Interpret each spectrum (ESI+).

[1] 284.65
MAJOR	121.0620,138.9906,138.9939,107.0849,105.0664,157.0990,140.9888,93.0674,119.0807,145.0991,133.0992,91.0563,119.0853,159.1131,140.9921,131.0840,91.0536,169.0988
Unknown. Observed at 23.6 min.

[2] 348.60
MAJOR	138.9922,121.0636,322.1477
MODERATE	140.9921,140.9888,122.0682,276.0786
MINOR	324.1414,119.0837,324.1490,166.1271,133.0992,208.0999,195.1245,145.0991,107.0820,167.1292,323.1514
Low-mass fragments fit 107.0820 C3H11N2O2+. Observed at 23.6 min.

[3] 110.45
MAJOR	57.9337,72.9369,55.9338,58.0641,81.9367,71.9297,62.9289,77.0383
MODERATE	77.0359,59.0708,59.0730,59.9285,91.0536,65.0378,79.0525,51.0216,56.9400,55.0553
No confident match or formula. Observed at 23.6 min.

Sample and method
Organism listed for the study: Water
Preparation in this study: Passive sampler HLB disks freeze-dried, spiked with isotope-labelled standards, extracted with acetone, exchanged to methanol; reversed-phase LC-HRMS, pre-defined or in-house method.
This injection: method: in-house method, reversed-phase LC-HRMS; material: river water passive sampler extract
Accession: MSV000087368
